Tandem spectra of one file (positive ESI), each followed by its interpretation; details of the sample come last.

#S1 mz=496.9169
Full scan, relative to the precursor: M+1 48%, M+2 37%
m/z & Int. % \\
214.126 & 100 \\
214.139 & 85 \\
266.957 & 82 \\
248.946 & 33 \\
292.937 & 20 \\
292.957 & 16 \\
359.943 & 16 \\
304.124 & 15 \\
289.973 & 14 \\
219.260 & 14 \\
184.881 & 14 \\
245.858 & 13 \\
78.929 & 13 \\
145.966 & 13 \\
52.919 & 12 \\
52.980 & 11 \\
Reads as inorganic or metal-containing ion. This scan alone may not settle the call. Retention 774 s. Energy setting: 35.

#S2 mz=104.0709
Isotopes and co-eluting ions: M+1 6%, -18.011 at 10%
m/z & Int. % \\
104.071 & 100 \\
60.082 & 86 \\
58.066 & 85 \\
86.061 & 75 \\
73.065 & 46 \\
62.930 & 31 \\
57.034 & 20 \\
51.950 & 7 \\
Likely 3-aminoisobutanoic acid, CC(CN)C(=O)O (C4H9NO2, [M+H]+). Class: Carboxylic acids and derivatives. Retention 789 s. Energy setting: 35.
Fragment ions: 57.034 = C3H5O+ loss of CH5NO | 58.066 = C3H8N+ loss of CH2O2 | 60.082 = C3H10N+ loss of CO2 | 86.061 = C4H8NO+ loss of H2O | 104.071 = C4H10NO2+ (precursor)
Chance of each structure for C4H9NO2 [M+H]+: 3-aminoisobutanoic acid, CC(CN)C(=O)O, p=70% | not listed, p=30%

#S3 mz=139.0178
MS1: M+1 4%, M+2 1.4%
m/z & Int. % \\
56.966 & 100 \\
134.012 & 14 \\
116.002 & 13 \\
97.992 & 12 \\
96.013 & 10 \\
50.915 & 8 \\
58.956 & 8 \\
Reads as calcium adduct ion (CaC4H7N2O+). This scan alone may not settle the call. Retention 766 s. Energy setting: 35.

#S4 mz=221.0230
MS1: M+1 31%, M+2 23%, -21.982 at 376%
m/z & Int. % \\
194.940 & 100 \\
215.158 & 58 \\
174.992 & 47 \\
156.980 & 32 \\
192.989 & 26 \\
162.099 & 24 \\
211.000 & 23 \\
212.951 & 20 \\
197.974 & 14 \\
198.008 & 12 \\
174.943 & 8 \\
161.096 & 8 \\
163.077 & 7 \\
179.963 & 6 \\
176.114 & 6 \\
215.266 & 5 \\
Reads as inorganic or metal-containing ion. Retention 767 s. Energy setting: 35.

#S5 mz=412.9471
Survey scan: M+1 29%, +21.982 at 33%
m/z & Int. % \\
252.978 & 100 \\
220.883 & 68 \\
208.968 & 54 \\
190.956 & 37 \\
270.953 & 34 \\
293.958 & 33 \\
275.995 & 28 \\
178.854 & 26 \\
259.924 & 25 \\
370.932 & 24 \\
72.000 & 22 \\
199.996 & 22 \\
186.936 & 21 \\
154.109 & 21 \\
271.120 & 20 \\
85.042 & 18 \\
Reads as inorganic or metal-containing ion. Retention 788 s. Energy setting: 35.

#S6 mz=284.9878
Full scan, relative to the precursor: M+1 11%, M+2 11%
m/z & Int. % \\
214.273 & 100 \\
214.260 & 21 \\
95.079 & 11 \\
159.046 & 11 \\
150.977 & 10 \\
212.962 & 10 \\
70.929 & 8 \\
Reads as inorganic or metal-containing ion. This scan alone may not settle the call. Retention 787 s. Energy setting: 35.

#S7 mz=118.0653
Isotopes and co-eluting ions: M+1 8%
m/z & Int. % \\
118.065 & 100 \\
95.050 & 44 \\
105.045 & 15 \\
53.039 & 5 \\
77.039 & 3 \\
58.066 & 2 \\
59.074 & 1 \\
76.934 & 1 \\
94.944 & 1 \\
Ion formula probably C8H8N+. Retention 781 s. Energy setting: 35.

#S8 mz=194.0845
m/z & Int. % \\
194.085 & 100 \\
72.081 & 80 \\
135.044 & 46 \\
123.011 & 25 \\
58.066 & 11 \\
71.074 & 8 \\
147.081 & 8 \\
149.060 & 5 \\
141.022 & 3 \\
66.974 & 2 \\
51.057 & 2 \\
Ion formula probably C7H16NO3S+. Retention 779 s. Energy setting: 35.
Fragment ions: 58.066 = C3H8N+ | 72.081 = C4H10N+ | 123.011 = C3H7O3S+ loss of C4H9N | 194.085 = C7H16NO3S+ (precursor)

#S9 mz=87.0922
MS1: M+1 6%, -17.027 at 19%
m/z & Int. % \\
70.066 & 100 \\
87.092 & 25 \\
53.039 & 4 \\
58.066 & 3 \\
C4H11N2+; most likely C4H10N2 as [M+H]+. No structure assigned. Retention 771 s. Energy setting: 35.
Fragment ions: 70.066 = C4H8N+ loss of NH3 | 87.092 = C4H11N2+ (precursor)

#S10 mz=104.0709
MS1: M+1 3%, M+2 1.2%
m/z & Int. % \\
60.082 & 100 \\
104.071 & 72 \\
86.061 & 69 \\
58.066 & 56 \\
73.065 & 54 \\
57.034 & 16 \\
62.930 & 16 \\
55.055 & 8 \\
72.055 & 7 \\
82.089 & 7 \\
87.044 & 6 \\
[M+H]+ of C4H9NO2; best candidate, uncertain: 3-aminoisobutanoic acid, CC(CN)C(=O)O. Class: Carboxylic acids and derivatives. Retention 765 s. Energy setting: 35.
Fragment ions: 57.034 = C3H5O+ loss of CH5NO | 58.066 = C3H8N+ loss of CH2O2 | 60.082 = C3H10N+ loss of CO2 | 86.061 = C4H8NO+ loss of H2O | 87.044 = C4H7O2+ loss of NH3 | 104.071 = C4H10NO2+ (precursor)
Chance of each structure for C4H9NO2 [M+H]+: 3-aminoisobutanoic acid, CC(CN)C(=O)O, p=70% | not listed, p=30%

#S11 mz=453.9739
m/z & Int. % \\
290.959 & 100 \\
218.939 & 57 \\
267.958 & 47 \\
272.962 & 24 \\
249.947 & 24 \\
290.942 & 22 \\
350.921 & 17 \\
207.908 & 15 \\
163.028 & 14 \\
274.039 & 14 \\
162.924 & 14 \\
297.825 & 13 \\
Reads as inorganic or metal-containing ion. Retention 785 s. Energy setting: 35.

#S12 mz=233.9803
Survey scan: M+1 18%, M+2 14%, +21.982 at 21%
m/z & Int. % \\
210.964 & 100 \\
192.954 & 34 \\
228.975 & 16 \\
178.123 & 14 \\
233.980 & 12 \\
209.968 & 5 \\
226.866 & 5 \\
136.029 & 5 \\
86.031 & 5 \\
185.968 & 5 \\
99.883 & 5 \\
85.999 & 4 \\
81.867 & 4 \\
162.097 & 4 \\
Reads as inorganic or metal-containing ion. Retention 769 s. Energy setting: 35.

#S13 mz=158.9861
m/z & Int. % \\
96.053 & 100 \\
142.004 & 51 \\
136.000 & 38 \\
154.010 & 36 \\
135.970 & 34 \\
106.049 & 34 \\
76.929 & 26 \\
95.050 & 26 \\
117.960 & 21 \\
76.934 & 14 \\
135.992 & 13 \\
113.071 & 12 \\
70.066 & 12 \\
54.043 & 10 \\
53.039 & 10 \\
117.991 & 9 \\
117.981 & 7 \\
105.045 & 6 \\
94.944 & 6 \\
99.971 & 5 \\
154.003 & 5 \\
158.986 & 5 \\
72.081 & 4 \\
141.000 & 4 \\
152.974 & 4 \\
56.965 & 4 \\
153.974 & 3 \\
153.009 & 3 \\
No confident formula. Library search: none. The spectrum may be mixed. Retention 767 s. Energy setting: 35.

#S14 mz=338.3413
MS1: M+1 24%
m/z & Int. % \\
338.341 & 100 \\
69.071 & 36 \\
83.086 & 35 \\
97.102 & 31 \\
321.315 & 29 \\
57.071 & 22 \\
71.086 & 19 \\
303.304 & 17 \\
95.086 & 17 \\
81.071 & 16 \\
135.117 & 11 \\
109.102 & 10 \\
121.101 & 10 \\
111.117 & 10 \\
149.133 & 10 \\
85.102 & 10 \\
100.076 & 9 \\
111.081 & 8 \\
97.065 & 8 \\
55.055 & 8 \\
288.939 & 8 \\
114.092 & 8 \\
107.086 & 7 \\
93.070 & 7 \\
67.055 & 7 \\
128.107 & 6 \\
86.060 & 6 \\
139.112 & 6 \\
Likely the lipid FA 22:1 amide (C22H43NO, [M+H]+). Retention 776 s. Energy setting: 35.
Fragment ions: 55.055 = C4H7+ | 57.071 = C4H9+ | 67.055 = C5H7+ | 69.071 = C5H9+ | 71.086 = C5H11+ | 81.071 = C6H9+ | 83.086 = C6H11+ | 85.102 = C6H13+ | 86.060 = C4H8NO+ | 93.070 = C7H9+ | 95.086 = C7H11+ | 97.065 = C6H9O+ | 97.102 = C7H13+ | 100.076 = C5H10NO+ | 107.086 = C8H11+ | 109.102 = C8H13+ | 111.081 = C7H11O+ | 111.117 = C8H15+ | 114.092 = C6H12NO+ | 121.101 = C9H13+ | 128.107 = C7H14NO+ | 135.117 = C10H15+ | 139.112 = C9H15O+ | 149.133 = C11H17+ | 321.315 = C22H41O+ loss of NH3 | 338.341 = C22H44NO+ (precursor)

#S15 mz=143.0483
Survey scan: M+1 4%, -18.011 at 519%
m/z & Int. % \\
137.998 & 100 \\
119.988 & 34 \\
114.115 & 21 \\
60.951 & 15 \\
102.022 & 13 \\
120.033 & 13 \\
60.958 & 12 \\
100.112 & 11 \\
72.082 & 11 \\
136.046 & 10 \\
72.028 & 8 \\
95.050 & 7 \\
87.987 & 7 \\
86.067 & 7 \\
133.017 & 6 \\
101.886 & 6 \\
By mass alone: 95.050 C6H7O+. No confident formula. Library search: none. Retention 770 s. Energy setting: 35.

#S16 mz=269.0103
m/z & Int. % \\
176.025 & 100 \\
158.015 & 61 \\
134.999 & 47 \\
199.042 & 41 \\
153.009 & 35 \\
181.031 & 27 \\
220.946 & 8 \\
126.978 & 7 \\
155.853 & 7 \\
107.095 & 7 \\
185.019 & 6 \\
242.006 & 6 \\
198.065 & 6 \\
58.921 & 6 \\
Reads as metal adduct ion. Retention 780 s. Energy setting: 35.

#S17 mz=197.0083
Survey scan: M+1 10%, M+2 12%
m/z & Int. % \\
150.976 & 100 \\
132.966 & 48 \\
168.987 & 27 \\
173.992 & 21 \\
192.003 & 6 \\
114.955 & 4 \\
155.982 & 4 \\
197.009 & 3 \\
Reads as inorganic or metal-containing ion. Retention 788 s. Energy setting: 35.

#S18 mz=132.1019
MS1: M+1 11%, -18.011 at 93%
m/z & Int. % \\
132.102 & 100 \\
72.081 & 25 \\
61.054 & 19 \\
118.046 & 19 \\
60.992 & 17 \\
Composition C6H14NO2+; not identified further. Retention 786 s. Energy setting: 35.

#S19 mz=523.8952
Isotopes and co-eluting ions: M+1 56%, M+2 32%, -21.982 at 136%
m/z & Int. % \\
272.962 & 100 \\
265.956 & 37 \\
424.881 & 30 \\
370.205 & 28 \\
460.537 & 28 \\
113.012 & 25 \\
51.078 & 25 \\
Reads as inorganic or metal-containing ion. Retention 774 s. Energy setting: 35.

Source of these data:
MS platform: Q Exactive
Preparation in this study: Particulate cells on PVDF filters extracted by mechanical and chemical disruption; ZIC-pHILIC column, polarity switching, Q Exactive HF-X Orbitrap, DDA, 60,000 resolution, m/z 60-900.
Method: HILIC positive mode DDA
Time: 0 hours
Dose: 90 nM
Latitude and longitude as deposited: 48.15 N, 123.01 W
Material: marine particulate matter on filter
Treatment: 13C7,15N-labelled homarine
Setting: Puget Sound seawater, 8 m depth, summer
Dataset: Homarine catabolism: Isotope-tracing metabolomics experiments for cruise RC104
